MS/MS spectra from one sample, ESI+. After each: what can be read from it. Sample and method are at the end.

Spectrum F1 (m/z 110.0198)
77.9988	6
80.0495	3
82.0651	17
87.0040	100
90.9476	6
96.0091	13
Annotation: Reads as magnesium adduct ion (MgC2H4N3O+). A better scan would help confirm this. Eluted at 4.2 min.

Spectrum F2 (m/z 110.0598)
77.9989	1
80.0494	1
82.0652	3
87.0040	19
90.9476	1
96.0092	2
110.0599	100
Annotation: Losses from the precursor: CO to 82.0652. Ion formula probably C6H8NO+. Eluted at 4.3 min.

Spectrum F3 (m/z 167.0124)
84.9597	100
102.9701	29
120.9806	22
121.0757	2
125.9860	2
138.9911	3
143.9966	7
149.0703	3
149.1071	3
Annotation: Likely inorganic or metal-containing ion. Eluted at 3.9 min.

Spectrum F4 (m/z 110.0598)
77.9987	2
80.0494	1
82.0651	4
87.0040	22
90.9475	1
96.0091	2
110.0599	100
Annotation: Losses from the precursor: CO to 82.0651. Ion formula probably C6H8NO+. Eluted at 4.2 min.

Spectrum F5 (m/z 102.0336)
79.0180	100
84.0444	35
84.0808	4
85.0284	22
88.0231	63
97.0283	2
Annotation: Ion formula probably C7H4N+. Another ion of the same compound would help confirm this. Some main peaks are unassigned, so the spectrum may be mixed. Eluted at 3.8 min.

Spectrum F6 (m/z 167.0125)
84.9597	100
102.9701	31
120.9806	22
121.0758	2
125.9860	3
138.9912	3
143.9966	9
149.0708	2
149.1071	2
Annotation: Likely inorganic or metal-containing ion. Eluted at 4.0 min.

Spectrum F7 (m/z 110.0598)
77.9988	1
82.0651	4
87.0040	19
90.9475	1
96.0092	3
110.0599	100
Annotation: Losses from the precursor: CO to 82.0651. The ion is C6H8NO+. Eluted at 3.9 min.

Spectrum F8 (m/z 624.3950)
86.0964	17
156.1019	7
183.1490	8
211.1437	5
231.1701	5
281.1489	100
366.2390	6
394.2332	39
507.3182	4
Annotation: Fragment formulas: 394.2332 C20H32N3O5+, 281.1489 C14H21N2O4+, 86.0964 C5H12N+. Likely formula C31H53N5O8 ([M+H]+, ion C31H54N5O8+). Eluted at 4.1 min.
Chance of each structure for C31H53N5O8 [M+H]+: CC(C)CC(NC(=O)C(CC(C)C)NC(=O)C(N)C(C)C)C(=O)NC(CO)C(O)C(O)C(O)C(=O)NC(C)c1ccccc1 (in silico), p=0.10; CCC(C)C(NC(=O)C(N)C(C)C)C(=O)NC(CC(C)C)C(=O)NC(CO)C(O)C(O)C(O)C(=O)NC(C)c1ccccc1 (in silico), p=0.05; other, p=0.85

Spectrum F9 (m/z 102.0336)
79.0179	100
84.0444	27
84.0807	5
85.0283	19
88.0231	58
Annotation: Not annotated. Eluted at 4.2 min.

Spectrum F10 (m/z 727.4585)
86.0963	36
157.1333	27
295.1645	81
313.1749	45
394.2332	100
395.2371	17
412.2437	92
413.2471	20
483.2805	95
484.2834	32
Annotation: Fragments with one fitting formula: 157.1333 C8H17N2O+, 86.0963 C5H12N+. Commonly read as 86.0963 (leucine or isoleucine immonium), though other structures fit. Eluted at 4.2 min.

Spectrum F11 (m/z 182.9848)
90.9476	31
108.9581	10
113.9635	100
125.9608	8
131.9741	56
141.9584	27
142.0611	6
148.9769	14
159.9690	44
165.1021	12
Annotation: Reads as iron adduct ion (FeC5H7N2O2+). Eluted at 4.2 min.

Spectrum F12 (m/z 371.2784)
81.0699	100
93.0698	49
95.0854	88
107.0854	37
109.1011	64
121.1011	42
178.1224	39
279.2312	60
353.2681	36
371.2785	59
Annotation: Losses from the precursor: H2O to 353.2681. Main product ions: 279.2312 C18H31O2+, 109.1011 C8H13+, 95.0854 C7H11+, 81.0699 C6H9+. Tentatively the lipid MG 18:2;O (C21H38O5, [M+H]+). Eluted at 4.2 min.

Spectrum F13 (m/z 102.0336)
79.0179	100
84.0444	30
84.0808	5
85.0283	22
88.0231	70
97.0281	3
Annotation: Ion formula probably C7H4N+. Another ion of the same compound would help confirm this. Some main peaks are unassigned, so the spectrum may be mixed. Eluted at 3.9 min.

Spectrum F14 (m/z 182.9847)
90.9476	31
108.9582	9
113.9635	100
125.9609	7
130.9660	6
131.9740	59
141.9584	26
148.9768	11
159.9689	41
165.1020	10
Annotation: Reads as iron adduct ion (FeC5H7N2O2+). Eluted at 4.3 min.

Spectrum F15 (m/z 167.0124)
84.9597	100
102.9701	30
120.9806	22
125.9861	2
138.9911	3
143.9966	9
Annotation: Likely inorganic or metal-containing ion. Eluted at 4.3 min.

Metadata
Mass spectrometer: Q Exactive
Run type: standard
Extract: methanol-water (1:1)
Method: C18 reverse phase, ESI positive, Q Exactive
Material: coffee stain extract
Study: phase2 1000 teeth
